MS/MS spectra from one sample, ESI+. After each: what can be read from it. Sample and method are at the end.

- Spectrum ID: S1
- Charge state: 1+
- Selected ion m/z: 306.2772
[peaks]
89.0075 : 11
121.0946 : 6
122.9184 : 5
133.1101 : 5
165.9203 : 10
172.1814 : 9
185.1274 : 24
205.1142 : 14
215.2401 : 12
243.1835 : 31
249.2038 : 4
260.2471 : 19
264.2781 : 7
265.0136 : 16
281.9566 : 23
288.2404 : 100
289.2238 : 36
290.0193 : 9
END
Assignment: Ion formula probably C18H37NNaO+. Another ion of the same compound would help confirm this. Much of the strong signal is not assigned to this ion. It comes off at 29.1 min.

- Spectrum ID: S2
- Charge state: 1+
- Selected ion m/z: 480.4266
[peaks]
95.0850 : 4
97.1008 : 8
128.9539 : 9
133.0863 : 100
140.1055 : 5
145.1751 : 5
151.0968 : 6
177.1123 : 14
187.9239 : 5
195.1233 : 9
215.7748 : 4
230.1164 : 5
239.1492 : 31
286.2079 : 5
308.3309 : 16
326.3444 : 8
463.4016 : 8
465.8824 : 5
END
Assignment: Tentatively 2-[2-[2-[2-(2-hexadecoxyethoxy)ethoxy]ethoxy]ethoxy]ethanol, CCCCCCCCCCCCCCCCOCCOCCOCCOCCOCCO or a related isomer (C26H54O6, [M+NH4]+). Likely class: Organooxygen compounds. It comes off at 29.0 min.
Peak assignments: 463.4016 C26H55O6+ loss of NH3 | 239.1492 C10H23O6+ | 195.1233 C8H19O5+ | 151.0968 C6H15O4+ | 97.1008 C7H13+ | 95.0850 C7H11+
Structure candidates for C26H54O6 [M+NH4]+, most likely first: 2-[2-[2-[2-(2-hexadecoxyethoxy)ethoxy]ethoxy]ethoxy]ethanol, CCCCCCCCCCCCCCCCOCCOCCOCCOCCOCCO (38%) | something else (62%)

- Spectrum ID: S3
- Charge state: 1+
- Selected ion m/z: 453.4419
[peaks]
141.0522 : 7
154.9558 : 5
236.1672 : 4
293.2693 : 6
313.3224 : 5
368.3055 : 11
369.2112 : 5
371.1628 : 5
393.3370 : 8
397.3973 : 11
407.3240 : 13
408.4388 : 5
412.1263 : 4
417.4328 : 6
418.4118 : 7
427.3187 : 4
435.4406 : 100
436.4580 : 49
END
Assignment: Ion formula C28H57N2O2+; adduct and structure open. This scan alone may not settle the call. Much of the strong signal is not assigned to this ion. It comes off at 29.4 min.

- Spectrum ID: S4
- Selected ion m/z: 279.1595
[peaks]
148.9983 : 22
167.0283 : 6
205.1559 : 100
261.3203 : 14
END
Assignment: Ion formula probably C16H23O4+. Much of the strong signal is not assigned to this ion. It comes off at 29.1 min.

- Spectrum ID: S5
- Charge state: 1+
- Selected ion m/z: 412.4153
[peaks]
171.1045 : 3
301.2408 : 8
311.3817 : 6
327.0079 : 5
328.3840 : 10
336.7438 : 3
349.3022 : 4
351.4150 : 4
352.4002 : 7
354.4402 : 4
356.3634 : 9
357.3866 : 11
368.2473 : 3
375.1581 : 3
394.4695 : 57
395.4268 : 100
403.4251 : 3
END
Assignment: Ion formula probably C26H54NO2+. Much of the strong signal is not assigned to this ion. It comes off at 29.4 min.

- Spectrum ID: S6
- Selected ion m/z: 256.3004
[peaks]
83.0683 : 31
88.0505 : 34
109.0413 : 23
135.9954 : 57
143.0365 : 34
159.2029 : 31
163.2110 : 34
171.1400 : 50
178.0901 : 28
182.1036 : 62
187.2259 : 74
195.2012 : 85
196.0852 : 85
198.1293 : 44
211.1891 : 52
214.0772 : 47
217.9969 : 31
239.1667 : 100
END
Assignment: Ion formula probably C17H38N+. Much of the strong signal is not assigned to this ion. It comes off at 29.4 min.

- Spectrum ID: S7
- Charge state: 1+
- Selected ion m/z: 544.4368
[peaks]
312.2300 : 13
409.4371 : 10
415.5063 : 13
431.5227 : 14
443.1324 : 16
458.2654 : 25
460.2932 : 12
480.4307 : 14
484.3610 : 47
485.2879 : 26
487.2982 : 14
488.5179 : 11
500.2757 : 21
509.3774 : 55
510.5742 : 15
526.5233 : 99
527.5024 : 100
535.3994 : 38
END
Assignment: Ion formula probably C34H58NO4+. Much of the strong signal is not assigned to this ion. It comes off at 29.0 min.

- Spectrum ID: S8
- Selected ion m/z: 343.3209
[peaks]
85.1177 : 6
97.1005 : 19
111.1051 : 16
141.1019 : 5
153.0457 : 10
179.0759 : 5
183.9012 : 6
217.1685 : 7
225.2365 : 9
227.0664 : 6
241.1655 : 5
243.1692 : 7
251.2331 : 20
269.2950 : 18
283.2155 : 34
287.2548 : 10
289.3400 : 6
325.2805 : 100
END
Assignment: Ion formula probably C21H43O3+. Much of the strong signal is not assigned to this ion. It comes off at 29.2 min.

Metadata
Species: Homo sapiens
Acquired on: LTQ Orbitrap Velos
Treatment: mock infection (no virus)
Time: 24 h
Material: primary lung fibroblasts
Method: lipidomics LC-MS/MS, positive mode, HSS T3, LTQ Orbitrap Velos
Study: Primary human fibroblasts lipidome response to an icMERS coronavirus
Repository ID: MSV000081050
